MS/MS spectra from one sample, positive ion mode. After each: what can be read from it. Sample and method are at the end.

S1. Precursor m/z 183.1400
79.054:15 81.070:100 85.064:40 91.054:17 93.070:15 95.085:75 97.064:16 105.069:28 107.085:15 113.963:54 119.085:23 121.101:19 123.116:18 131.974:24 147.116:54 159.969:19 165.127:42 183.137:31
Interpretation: No formula scored well. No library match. Elutes at 7.6 min.

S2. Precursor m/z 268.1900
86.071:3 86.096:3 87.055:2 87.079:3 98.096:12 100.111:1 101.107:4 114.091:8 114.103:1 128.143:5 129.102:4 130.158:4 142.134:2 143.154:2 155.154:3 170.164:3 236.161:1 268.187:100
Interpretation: By mass alone: 143.154 C8H19N2+, 130.158 C8H20N+, 128.143 C8H18N+, 114.091 C6H12NO+, 101.107 C5H13N2+, 100.111 C6H14N+, 98.096 C6H12N+, 86.096 C5H12N+. Candidate ion formulas, none certain: C15H26NO3+ (score 0.12, explains 42%). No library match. Elutes at 7.6 min.

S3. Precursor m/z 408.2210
87.044:14[C4H7O2+] 115.038:28[C5H7O3+] 129.054:100[C6H9O3+] 157.049:8[C7H9O4+] 169.049:5[C8H9O4+] 171.065:2 183.027:3 185.080:3 199.095:3 215.054:14[C9H11O6+ (C9H23NO3 lost)] 231.123:2 243.122:57[C12H19O5+ (C6H15NO4 lost)] 299.111:3 327.178:16[C17H27O6+ (CH7NO3 lost)] 373.185:8[C18H29O8+ (H2O + NH3 lost)]
Interpretation: Likely formula C18H30O9 ([M+NH4]+, ion C18H34NO9+). Elutes at 8.3 min.

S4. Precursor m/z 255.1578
95.085:6[C7H11+ (C7H12O4 lost)] 109.101:18[C8H13+ (C6H10O4 lost)] 125.095:5[C8H13O+ (C6H10O3 lost)] 135.080:4[C9H11O+ (C5H12O3 lost)] 137.096:7[C9H13O+ (C5H10O3 lost)] 139.075:13[C8H11O2+ (C6H12O2 lost)] 141.000:14 149.132:13[C11H17+ (C3H6O4 lost)] 151.147:12[C11H19+ (C3H4O4 lost)] 153.091:3 158.026:11 167.142:10[C11H19O+ (C3H4O3 lost)] 175.148:3 191.142:4[C13H19O+ (CH2O2 + H2O lost)] 193.158:3 195.137:100[C12H19O2+ (C2H4O2 lost)] 214.089:6 255.158:9[C14H23O4+ precursor]
Interpretation: Likely formula C14H22O4 ([M+H]+, ion C14H23O4+). Elutes at 8.4 min.

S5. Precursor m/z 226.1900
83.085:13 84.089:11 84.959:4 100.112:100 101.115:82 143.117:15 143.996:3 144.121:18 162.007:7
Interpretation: By mass alone: 143.117 C7H15N2O+, 100.112 C6H14N+, 83.085 C6H11+. No formula scored well. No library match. Elutes at 8.5 min.

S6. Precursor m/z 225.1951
83.085:5[C6H11+ (C7H14N2O lost)] 100.112:40[C6H14N+ (C7H11NO lost)] 143.117:8[C7H15N2O+ (C6H10 lost)] 149.025:2 163.040:2 166.985:1 167.990:3 168.996:4 182.005:1 183.012:3 192.042:1 225.195:100[C13H25N2O+ precursor]
Interpretation: [M+H]+ of C13H24N2O; best candidate, uncertain: Dicyclohexylurea, O=C(NC1CCCCC1)NC1CCCCC1. This scan alone may not settle the call. Elutes at 8.5 min.
Structure candidates for C13H24N2O [M+H]+, most likely first: Dicyclohexylurea, O=C(NC1CCCCC1)NC1CCCCC1, p=54% | none of these, p=46%

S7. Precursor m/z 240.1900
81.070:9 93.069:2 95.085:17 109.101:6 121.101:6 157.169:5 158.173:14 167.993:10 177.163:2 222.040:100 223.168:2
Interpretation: No formula scored well. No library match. Elutes at 8.5 min.

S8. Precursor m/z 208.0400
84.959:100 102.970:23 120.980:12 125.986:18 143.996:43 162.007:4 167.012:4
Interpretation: Reads as inorganic or metal-containing ion. Elutes at 8.8 min.

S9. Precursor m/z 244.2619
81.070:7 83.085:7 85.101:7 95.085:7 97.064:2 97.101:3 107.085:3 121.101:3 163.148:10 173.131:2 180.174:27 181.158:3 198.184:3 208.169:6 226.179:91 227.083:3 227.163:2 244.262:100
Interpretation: Best ion formula, uncertain: C15H34NO+. This spectrum alone may not be enough to confirm it. Much of the strong signal is not assigned to this ion. Elutes at 9.1 min.

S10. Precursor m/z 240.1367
91.054:100[C7H7+ (C9H11NO lost)] 106.065:4 120.080:20[C8H10N+ (C8H8O lost)] 166.076:2 179.993:16 181.100:23[C14H13+ (C2H5NO lost)] 207.988:11 240.137:44[C16H18NO+ precursor]
Interpretation: [M+H]+ of C16H17NO; best candidate, uncertain: N,N-dibenzylacetamide, CC(=O)N(Cc1ccccc1)Cc1ccccc1. Elutes at 9.1 min.
Structure candidates for C16H17NO [M+H]+, most likely first: N,N-dibenzylacetamide, CC(=O)N(Cc1ccccc1)Cc1ccccc1, p=58% | none of these, p=42%

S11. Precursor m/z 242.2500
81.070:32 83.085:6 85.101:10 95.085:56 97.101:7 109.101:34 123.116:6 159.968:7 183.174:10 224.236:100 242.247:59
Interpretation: No formula scored well. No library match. Elutes at 9.2 min.

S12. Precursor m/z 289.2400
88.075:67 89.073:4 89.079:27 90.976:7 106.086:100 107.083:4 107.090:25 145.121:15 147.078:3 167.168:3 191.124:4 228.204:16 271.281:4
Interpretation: By mass alone: 88.075 C4H10NO+. No formula scored well. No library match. Elutes at 9.3 min.

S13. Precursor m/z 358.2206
88.075:16 165.090:54[C10H13O2+ (C8H19NO4 lost)] 179.106:24[C11H15O2+ (C7H17NO4 lost)] 183.065:15[C9H11O4+ (C9H21NO2 lost)] 207.101:84 209.153:6[C13H21O2+ (C5H11NO4 lost)] 220.178:7 225.111:100[C12H17O4+ (C6H15NO2 lost)] 267.121:6 280.158:6 291.158:15[C17H23O4+ (CH9NO2 lost)] 295.188:7[C17H27O4+ (CH5NO2 lost)] 298.167:51 309.167:57[C17H25O5+ (CH7NO lost)] 323.183:23[C18H27O5+ (H2O + NH3 lost)] 326.161:15 330.195:8 341.195:15[C18H29O6+ (NH3 lost)]
Interpretation: Likely formula C18H28O6 ([M+NH4]+, ion C18H32NO6+). Elutes at 9.3 min.

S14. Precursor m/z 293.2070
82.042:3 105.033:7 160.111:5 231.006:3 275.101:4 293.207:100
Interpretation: Composition C16H30NaO3+; not identified further. This ion alone may not settle the call. Elutes at 9.7 min.

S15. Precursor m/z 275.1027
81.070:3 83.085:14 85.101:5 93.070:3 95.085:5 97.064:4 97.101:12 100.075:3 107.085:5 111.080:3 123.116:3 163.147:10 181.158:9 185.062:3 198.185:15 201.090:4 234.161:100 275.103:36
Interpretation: Composition C17H16NaO2+; not identified further. This ion alone may not settle the call. Much of the strong signal is not assigned to this ion. Elutes at 9.8 min.

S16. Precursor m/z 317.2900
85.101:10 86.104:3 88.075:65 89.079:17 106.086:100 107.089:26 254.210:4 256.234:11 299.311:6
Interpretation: By mass alone: 106.086 C4H12NO2+, 88.075 C4H10NO+, 85.101 C6H13+. No formula scored well. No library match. Elutes at 10.0 min.

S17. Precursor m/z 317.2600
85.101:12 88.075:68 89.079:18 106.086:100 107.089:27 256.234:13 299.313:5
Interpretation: By mass alone: 106.086 C4H12NO2+, 88.075 C4H10NO+, 85.101 C6H13+. No formula scored well. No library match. Elutes at 10.0 min.

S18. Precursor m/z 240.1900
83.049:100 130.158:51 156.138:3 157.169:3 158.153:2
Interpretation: No formula scored well. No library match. Elutes at 10.1 min.

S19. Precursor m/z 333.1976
83.012:5 154.863:4 215.240:4 288.177:9[C18H26NS+ (CH3NO lost)] 316.171:89[C19H26NOS+ (NH3 lost)] 333.200:100[C19H29N2OS+ precursor]
Interpretation: [M+H]+ of C19H28N2OS; best candidate, uncertain: CC(N)c1nc(-c2cc(C(C)(C)C)c(O)c(C(C)(C)C)c2)cs1. Elutes at 10.2 min.
Structure candidates for C19H28N2OS [M+H]+, most likely first: CC(N)c1nc(-c2cc(C(C)(C)C)c(O)c(C(C)(C)C)c2)cs1, p=56% | none of these, p=44%

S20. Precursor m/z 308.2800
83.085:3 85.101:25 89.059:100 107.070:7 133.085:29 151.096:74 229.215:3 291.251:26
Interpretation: By mass alone: 151.096 C6H15O4+, 107.070 C4H11O3+, 89.059 C4H9O2+, 85.101 C6H13+. No formula scored well. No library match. Elutes at 10.3 min.

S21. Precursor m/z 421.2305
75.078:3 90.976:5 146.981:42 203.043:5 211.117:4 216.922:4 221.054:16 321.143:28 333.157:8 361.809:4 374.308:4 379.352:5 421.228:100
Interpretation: Candidate ion formulas, none certain: C18H39NaO7P+ (score 0.86, explains 65%). The first would be C18H39O7P as [M+Na]+. Under C18H39NaO7P+: main product ions: 321.143 C12H27NaO6P+, 221.054 C6H15NaO5P+, 203.043 C6H13NaO4P+, 146.981 C2H5NaO4P+. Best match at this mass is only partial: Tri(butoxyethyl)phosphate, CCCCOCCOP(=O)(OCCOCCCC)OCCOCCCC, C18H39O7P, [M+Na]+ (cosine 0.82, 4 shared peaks). Elutes at 10.4 min.

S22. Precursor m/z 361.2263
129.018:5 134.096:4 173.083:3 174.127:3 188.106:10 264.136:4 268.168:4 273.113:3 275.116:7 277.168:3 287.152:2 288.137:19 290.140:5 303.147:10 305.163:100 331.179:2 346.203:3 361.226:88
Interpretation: Candidate ion formulas, none certain: C24H29N2O+ (score 0.34, explains 90%). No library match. Elutes at 10.6 min.

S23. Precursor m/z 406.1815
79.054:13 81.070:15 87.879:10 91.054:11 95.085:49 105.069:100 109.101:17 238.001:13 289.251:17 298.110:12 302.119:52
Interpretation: Candidate ion formulas, none certain: C19H29NNaO7+ (score 0.58, explains 73%); C25H28NO2S+ (score 0.39, explains 73%). The first would be C19H29NO7 as [M+Na]+. Under C19H29NNaO7+: fragment formulas: 302.119 C11H21NNaO7+, 109.101 C8H13+, 105.069 C8H9+, 95.085 C7H11+, 91.054 C7H7+, 81.070 C6H9+, 79.054 C6H7+. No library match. Elutes at 10.6 min.

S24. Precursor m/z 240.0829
91.054:100[C7H7+ (C8H7NS lost)] 157.169:8 158.173:20
Interpretation: Best ion formula, uncertain: C15H14NS+. Elutes at 11.2 min.

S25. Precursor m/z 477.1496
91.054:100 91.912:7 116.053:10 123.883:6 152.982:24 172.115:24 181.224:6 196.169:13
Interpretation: By mass alone: 91.054 C7H7+. Candidate ion formulas, none certain: C23H29N2O5S2+ (score 0.10, explains 78%). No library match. Elutes at 11.3 min.

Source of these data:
Source given for the study: environmental samples
Instrument: Q Exactive
Preparation in this study: Soil water solid phase extraction (PPL), eluted with methanol; reverse phase C18 LC-MS/MS, Q Exactive, positive electrospray.
This injection: setting: Amazon rain-forest soil; method: C18 reverse phase, positive mode, Q Exactive; extract: solid phase extraction (PPL), methanol; material: soil dissolved organic matter
Project: Soil DOM
